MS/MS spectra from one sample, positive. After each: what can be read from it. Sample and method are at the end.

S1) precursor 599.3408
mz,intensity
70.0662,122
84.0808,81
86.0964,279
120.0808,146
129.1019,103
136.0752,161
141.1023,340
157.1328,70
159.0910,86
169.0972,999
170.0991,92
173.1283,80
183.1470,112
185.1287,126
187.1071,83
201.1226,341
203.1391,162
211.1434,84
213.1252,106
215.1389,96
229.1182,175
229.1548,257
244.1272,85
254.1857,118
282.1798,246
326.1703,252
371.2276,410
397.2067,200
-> Tentative composition C27H47N6O9+. Confidence 0.71. RT 3.5 min.
Peaks: 70.0662: C4H8N+; 84.0808: C5H10N+; 86.0964: C5H12N+; 120.0808: C8H10N+; 129.1019: C6H13N2O+; 136.0752: C8H10NO+; 141.1023: C7H13N2O+; 157.1328: C8H17N2O+; 159.0910: C10H11N2+; 169.0972: C8H13N2O2+; 173.1283: C8H17N2O2+; 185.1287: C9H17N2O2+; 187.1071: C8H15N2O3+; 201.1226: C9H17N2O3+; 203.1391: C9H19N2O3+; 211.1434: C11H19N2O2+; 213.1252: C13H15N3+•; 215.1389: C10H19N2O3+; 229.1548: C11H21N2O3+; 254.1857: C13H24N3O2+; 326.1703: C15H24N3O5+

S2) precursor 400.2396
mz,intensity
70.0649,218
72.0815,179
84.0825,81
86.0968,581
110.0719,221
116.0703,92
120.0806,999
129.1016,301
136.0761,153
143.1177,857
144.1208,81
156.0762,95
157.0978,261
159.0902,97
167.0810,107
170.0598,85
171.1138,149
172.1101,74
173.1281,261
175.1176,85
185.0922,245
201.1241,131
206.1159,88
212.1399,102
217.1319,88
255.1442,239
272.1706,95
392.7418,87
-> Low-mass fragments fit 156.0762 C6H10N3O2+, 136.0761 C8H10NO+, 120.0806 C8H10N+, 116.0703 C5H10NO2+, 86.0968 C5H12N+, 72.0815 C4H10N+, 70.0649 C4H8N+. Possible markers: 136.0761 (tyrosine immonium), 120.0806 (phenylalanine immonium), 86.0968 (leucine or isoleucine immonium). Formula: undetermined. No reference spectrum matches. RT 3.6 min.

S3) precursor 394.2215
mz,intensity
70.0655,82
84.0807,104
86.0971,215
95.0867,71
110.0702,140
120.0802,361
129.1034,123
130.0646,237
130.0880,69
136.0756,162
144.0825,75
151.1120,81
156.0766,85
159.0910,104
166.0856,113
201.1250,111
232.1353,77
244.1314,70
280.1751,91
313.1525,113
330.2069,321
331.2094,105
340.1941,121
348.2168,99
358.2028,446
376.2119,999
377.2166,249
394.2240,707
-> Tentative composition C21H32NO6+. Confidence 0.80. RT 3.6 min.
Peaks: 70.0655: C4H8N+; 84.0807: C5H10N+; 86.0971: C5H12N+; 120.0802: C8H10N+; 130.0646: C9H8N+; 136.0756: C8H10NO+; 151.1120: C10H15O+; 166.0856: C9H12NO2+; 280.1751: C12H26NO6+; 313.1525: C15H23NO6+•; 330.2069: C20H28NO3+; 348.2168: C20H30NO4+; 358.2028: C21H28NO4+; 376.2119: C21H30NO5+; 394.2240: C21H32NO6+ (precursor)

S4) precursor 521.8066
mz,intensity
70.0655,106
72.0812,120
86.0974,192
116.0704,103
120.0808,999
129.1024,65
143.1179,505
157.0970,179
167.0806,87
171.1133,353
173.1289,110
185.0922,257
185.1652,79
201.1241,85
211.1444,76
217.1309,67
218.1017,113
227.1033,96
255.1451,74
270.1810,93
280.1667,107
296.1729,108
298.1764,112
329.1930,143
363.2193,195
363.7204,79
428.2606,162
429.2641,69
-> Low-mass fragments fit 120.0808 C8H10N+, 116.0704 C5H10NO2+, 86.0974 C5H12N+, 72.0812 C4H10N+, 70.0655 C4H8N+. Possible markers: 120.0808 (phenylalanine immonium), 86.0974 (leucine or isoleucine immonium). Formula: undetermined. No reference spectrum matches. RT 3.7 min.

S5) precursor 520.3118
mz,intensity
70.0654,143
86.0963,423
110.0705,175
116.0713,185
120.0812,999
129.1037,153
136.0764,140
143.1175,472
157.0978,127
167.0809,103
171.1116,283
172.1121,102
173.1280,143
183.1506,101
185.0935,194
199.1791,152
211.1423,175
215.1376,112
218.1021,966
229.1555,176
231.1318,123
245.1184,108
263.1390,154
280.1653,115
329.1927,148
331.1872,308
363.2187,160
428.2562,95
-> Low-mass fragments fit 136.0764 C8H10NO+, 120.0812 C8H10N+, 116.0713 C5H10NO2+, 86.0963 C5H12N+, 70.0654 C4H8N+. Possible markers: 120.0812 (phenylalanine immonium), 86.0963 (leucine or isoleucine immonium). Formula: undetermined. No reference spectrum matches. RT 3.8 min.

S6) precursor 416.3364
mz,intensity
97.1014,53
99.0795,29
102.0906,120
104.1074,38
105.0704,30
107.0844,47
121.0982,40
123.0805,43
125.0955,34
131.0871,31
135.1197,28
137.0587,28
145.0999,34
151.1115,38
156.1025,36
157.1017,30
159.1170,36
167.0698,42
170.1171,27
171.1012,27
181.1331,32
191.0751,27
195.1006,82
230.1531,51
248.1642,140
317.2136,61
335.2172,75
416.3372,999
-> Low-mass fragments fit 159.1170 C12H15+, 157.1017 C12H13+, 156.1025 C8H14NO2+, 105.0704 C8H9+, 104.1074 C5H14NO+, 97.1014 C7H13+. Possible markers: 104.1074 (choline). Ranked ion formulas (unconfirmed): C23H46NO5+ 0.23. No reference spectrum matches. RT 4.5 min.

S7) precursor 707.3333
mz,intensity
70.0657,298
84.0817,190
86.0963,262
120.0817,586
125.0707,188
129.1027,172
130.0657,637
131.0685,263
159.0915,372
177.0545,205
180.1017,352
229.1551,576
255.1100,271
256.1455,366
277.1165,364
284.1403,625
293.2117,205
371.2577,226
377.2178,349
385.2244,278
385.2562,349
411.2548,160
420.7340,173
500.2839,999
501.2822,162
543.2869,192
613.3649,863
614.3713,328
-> Low-mass fragments fit 159.0915 C10H11N2+, 130.0657 C9H8N+, 120.0817 C8H10N+, 86.0963 C5H12N+, 84.0817 C5H10N+, 70.0657 C4H8N+. Possible markers: 159.0915 (tryptophan immonium), 130.0657 (indole methylene), 120.0817 (phenylalanine immonium). Formula: undetermined. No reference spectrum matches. RT 4.5 min.

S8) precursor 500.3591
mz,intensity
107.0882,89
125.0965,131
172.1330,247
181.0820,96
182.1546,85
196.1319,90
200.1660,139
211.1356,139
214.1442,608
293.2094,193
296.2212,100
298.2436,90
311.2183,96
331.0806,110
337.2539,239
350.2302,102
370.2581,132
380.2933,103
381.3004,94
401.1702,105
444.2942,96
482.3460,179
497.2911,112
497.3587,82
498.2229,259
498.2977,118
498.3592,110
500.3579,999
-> Tentative composition C27H50NO7+. Confidence 0.56. RT 4.8 min.
Peaks: 125.0965: C8H13O+; 172.1330: C9H18NO2+; 182.1546: C11H20NO+; 196.1319: C11H18NO2+; 200.1660: C11H22NO2+; 211.1356: C15H17N+•; 214.1442: C11H20NO3+; 293.2094: C18H29O3+; 296.2212: C17H30NO3+; 337.2539: C24H33O+; 370.2581: C20H36NO5+; 380.2933: C26H38NO+; 381.3004: C23H41O4+; 444.2942: C23H42NO7+; 482.3460: C27H48NO6+; 500.3579: C27H50NO7+ (precursor)

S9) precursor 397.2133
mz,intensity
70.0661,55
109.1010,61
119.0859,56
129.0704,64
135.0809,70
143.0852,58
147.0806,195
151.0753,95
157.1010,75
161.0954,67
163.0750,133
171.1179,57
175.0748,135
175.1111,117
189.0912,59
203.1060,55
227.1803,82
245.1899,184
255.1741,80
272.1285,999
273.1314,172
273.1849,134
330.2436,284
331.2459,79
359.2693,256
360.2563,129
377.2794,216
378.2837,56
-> Low-mass fragments fit 171.1179 C13H15+, 157.1010 C12H13+, 143.0852 C11H11+, 135.0809 C9H11O+, 129.0704 C10H9+, 119.0859 C9H11+, 109.1010 C8H13+, 70.0661 C4H8N+. Ranked ion formulas (unconfirmed): C23H29N2O4+ 0.10. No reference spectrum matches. RT 4.9 min.

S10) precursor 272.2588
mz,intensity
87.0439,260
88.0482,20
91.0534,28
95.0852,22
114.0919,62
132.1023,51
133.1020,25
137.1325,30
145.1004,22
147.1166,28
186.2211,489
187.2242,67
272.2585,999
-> Likely 3-carboxypropyl-decyl-dimethylazanium, CCCCCCCCCC[N+](C)(C)CCCC(=O)O or a close isomer (C16H34NO2, [M]+). Likely class: Fatty Acyls. Confidence 0.73. RT 4.9 min.
Candidates for C16H34NO2 [M]+, with the chance of each: 3-carboxypropyl-decyl-dimethylazanium, CCCCCCCCCC[N+](C)(C)CCCC(=O)O 0.73; not listed 0.27
Peaks: 87.0439: C4H7O2+; 91.0534: C7H7+; 95.0852: C7H11+; 114.0919: C6H12NO+; 132.1023: C6H14NO2+; 133.1020: C10H13+; 137.1325: C10H17+; 147.1166: C11H15+; 186.2211: C12H28N+; 272.2585: C16H34NO2+ (precursor)

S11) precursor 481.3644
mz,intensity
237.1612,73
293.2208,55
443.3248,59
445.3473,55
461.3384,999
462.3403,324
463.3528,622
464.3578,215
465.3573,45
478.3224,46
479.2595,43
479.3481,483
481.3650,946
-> Mass differences fit H2O to 463.3528. Ranked ion formulas (unconfirmed): C27H49N2O5+ 0.90. Top candidate: [M+H]+ of C27H48N2O5. Assuming C27H49N2O5+: fragment formulas: 463.3528 C27H47N2O4+, 293.2208 C17H29N2O2+, 237.1612 C13H21N2O2+. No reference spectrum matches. RT 5.0 min.

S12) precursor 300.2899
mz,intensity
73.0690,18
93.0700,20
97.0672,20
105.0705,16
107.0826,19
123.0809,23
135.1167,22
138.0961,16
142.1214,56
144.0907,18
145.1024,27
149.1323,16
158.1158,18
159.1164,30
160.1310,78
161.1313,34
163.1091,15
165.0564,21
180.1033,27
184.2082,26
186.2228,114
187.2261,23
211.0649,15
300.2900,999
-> Low-mass fragments fit 93.0700 C7H9+. Formula: undetermined. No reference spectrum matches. RT 5.2 min.

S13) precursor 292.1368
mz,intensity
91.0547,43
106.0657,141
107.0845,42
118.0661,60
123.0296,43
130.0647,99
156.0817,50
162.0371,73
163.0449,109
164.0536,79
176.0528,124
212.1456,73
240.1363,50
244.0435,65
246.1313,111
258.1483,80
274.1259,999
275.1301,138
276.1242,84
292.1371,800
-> C16H22NO2S+; most likely C16H21NO2S as [M+H]+. No structure assigned. Confidence 0.75. RT 5.3 min.
Peaks: 91.0547: C7H7+; 106.0657: C7H8N+; 107.0845: C8H11+; 118.0661: C8H8N+; 130.0647: C9H8N+; 156.0817: C11H10N+; 162.0371: C9H8NS+; 163.0449: C9H9NS+•; 164.0536: C9H10NS+; 176.0528: C10H10NS+; 246.1313: C15H20NS+; 258.1483: C16H20NO2+; 274.1259: C16H20NOS+; 292.1371: C16H22NO2S+ (precursor)

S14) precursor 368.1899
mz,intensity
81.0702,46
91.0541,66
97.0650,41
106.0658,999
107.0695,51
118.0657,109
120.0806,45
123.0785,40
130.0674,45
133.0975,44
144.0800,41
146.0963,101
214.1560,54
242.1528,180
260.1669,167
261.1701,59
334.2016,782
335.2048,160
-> Mass differences fit H2S to 334.2016. Ranked ion formulas (unconfirmed): C19H30NO4S+ 0.63. Top candidate: [M+H]+ of C19H29NO4S. Assuming C19H30NO4S+: fragments: 334.2016 C19H28NO4+, 260.1669 C13H26NO2S+, 242.1528 C16H20NO+, 146.0963 C10H12N+, 144.0800 C10H10N+, 120.0806 C8H10N+, 118.0657 C8H8N+, 106.0658 C7H8N+, 97.0650 C6H9O+, 91.0541 C7H7+, 81.0702 C6H9+. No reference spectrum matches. RT 5.6 min.

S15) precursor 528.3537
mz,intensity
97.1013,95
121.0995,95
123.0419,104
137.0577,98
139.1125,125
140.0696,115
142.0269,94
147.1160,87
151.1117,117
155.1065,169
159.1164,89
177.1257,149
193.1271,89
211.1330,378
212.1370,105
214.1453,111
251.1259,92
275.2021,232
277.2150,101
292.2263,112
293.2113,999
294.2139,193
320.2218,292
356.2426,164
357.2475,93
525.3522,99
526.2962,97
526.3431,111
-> Low-mass fragments fit 159.1164 C12H15+, 139.1125 C9H15O+, 97.1013 C7H13+. Formula: undetermined. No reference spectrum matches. RT 5.9 min.

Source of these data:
Sample origin: Mus musculus
Mass spectrometer: maXis
Preparation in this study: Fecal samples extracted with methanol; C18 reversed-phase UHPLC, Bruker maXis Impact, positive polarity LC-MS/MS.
Sample metadata: extract: methanol; material: feces; method: C18 RP-UHPLC, positive mode, maXis Impact
Study: SEED Mouse Fecal
Tags: mouse, fecal, SEED
